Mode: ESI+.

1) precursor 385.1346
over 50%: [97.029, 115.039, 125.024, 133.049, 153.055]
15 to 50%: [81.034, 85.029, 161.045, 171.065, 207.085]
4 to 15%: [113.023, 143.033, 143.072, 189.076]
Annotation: Ion C14H25O12+, likely [M+H]+ of C14H24O12; structure open. Observed at 24 s.
Assigned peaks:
- 81.034: C5H5O+
- 85.029: C4H5O2+
- 97.029: C5H5O2+
- 113.023: C5H5O3+
- 115.039: C5H7O3+
- 125.024: C6H5O3+
- 133.049: C5H9O4+
- 153.055: C8H9O3+
- 161.045: C6H9O5+
- 171.065: C8H11O4+
- 189.076: C8H13O5+
- 207.085: C8H15O6+

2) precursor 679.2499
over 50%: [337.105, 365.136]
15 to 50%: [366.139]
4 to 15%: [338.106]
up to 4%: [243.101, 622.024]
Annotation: Tentative formulas, best first: C33H44O13P+ (score 0.12, explains 95%). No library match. Observed at 451 s.

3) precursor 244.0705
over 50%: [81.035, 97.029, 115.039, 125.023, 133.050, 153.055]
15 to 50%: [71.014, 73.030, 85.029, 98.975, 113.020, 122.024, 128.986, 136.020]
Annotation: Small ions: 153.055 C8H9O3+, 115.039 C5H7O3+, 97.029 C5H5O2+, 85.029 C4H5O2+, 71.014 C3H3O2+. No confident formula. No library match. Observed at 25 s.

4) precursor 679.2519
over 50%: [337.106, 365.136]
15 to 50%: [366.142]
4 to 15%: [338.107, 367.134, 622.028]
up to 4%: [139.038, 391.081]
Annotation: Tentative formulas, best first: C33H44O13P+ (score 0.16, explains 91%). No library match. Observed at 97 s.

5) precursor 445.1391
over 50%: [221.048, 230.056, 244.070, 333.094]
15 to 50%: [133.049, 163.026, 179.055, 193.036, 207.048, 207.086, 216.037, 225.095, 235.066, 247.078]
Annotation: Tentative formulas, best first: C17H25N4O8S+ (score 0.08, explains 100%). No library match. Observed at 26 s.

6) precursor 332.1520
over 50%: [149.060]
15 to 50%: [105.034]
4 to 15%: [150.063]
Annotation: Tentatively Diethylene glycol dibenzoate, O=C(OCCOCCOC(=O)c1ccccc1)c1ccccc1 (C18H18O5, [M+NH4]+). Class: Benzene and substituted derivatives. Observed at 327 s.
Assigned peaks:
- 105.034: C7H5O+
- 149.060: C9H9O2+
Chance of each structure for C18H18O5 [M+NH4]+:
- 0.61 Diethylene glycol dibenzoate, O=C(OCCOCCOC(=O)c1ccccc1)c1ccccc1
- 0.39 not listed

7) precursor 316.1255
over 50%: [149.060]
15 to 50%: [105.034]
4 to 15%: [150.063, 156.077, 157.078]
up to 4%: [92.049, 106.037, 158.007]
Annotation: Tentatively Diethylene glycol dibenzoate, O=C(OCCOCCOC(=O)c1ccccc1)c1ccccc1 (C18H18O5, [M+H]+). What was isolated is the M+1 isotope of that ion. Observed at 262 s.

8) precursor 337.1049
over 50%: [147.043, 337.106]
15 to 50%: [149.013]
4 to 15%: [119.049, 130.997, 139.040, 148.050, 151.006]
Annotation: [M+Na]+ of C18H18O5, probably Diethylene glycol dibenzoate, O=C(OCCOCCOC(=O)c1ccccc1)c1ccccc1. Another ion of the same compound would help confirm this. Observed at 95 s.
Assigned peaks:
- 119.049: C8H7O+
- 130.997: C4H3O5+
- 139.040: C7H7O3+
- 147.043: C9H7O2+
- 337.106: precursor

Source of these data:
Source given for the study: food fermentation metagenome
MS platform: maXis
Study design: Untargeted LC-MS/MS metabolomics of commercial and homemade fermented beverages and related liquid foods (beer, wine, kombucha, spirits, kefir and others) from the Global FoodOmics project. Samples differ by product type and there is no experimental intervention.
Preparation in this study: Ethanol extraction of fermented liquids; C18 reversed-phase UHPLC, Bruker maXis Impact, positive polarity LC-MS/MS.
Extract: ethanol
Food ontology: kombucha
Material: beverage_nondairy_fermented_tea_flavored
Method: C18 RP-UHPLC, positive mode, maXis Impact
Setting: beverage
Dataset: GFOP - Food - Plate3 fermentedLQ
Repository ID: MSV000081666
